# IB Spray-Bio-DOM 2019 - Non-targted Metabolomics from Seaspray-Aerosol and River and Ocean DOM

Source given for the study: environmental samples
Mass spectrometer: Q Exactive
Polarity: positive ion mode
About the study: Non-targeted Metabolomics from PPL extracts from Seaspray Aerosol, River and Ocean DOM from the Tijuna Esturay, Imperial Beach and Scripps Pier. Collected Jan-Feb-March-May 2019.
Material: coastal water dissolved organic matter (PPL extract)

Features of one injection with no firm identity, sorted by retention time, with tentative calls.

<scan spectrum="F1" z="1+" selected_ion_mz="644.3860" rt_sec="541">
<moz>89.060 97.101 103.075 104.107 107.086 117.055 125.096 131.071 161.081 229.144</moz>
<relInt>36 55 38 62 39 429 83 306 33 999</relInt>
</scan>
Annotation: Fragments with one fitting formula: 131.071 C6H11O3+, 125.096 C8H13O+, 117.055 C5H9O3+, 104.107 C5H14NO+, 97.101 C7H13+. Candidate ion formulas, none certain: C29H58NO14+ 0.71. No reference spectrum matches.

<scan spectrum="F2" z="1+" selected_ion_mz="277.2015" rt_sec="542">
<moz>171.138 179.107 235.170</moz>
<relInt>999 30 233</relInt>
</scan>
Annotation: Ion C14H29O5+, likely [M+H]+ of C14H28O5; structure open. A better scan would help confirm this. Estimated probability 0.91.
Chance of each structure for C14H28O5 [M+H]+: 2-[2-(2-hydroxyethoxy)ethoxy]ethyl octanoate, CCCCCCCC(=O)OCCOCCOCCO: 0.31; 2-[2-(2-hydroxyethoxy)ethoxy]ethyl 2-ethylhexanoate, CCCCC(CC)C(=O)OCCOCCOCCO: 0.04; something else: 0.65

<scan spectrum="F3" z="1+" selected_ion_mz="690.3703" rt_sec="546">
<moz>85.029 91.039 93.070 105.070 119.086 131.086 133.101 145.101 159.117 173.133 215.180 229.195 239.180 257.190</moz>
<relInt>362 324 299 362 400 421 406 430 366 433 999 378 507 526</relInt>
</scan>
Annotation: Ion formula probably C33H56NO14+.

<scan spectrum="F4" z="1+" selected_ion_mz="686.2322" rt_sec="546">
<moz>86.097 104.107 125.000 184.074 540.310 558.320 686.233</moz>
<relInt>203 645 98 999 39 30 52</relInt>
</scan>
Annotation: Fragments with one fitting formula: 104.107 C5H14NO+, 86.097 C5H12N+. No formula scored well. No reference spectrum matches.

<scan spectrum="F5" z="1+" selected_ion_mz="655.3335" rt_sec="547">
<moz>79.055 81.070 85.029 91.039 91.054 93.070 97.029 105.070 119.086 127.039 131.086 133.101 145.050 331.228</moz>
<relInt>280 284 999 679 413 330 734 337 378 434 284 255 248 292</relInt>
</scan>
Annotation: Neutral losses: C12H20O10 to 331.228. Ion formula probably C33H51O13+.

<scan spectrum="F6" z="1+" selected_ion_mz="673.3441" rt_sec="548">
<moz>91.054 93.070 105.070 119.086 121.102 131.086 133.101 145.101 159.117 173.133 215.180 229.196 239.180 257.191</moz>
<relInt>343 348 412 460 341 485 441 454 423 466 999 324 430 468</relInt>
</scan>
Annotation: Ion formula probably C33H53O14+.

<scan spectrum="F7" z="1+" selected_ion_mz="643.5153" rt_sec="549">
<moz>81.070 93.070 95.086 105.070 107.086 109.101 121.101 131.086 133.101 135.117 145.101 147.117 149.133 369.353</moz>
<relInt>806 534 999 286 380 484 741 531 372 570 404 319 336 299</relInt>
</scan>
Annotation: Fragments with one fitting formula: 145.101 C11H13+, 135.117 C10H15+, 131.086 C10H11+, 121.101 C9H13+, 109.101 C8H13+, 95.086 C7H11+, 93.070 C7H9+, 81.070 C6H9+. No formula scored well. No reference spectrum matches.

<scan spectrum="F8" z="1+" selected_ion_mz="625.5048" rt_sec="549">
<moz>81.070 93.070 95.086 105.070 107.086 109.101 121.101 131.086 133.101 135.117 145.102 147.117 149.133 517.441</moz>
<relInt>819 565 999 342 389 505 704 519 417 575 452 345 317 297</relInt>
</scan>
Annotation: Ion formula probably C37H69O7+. Estimated probability 0.66.
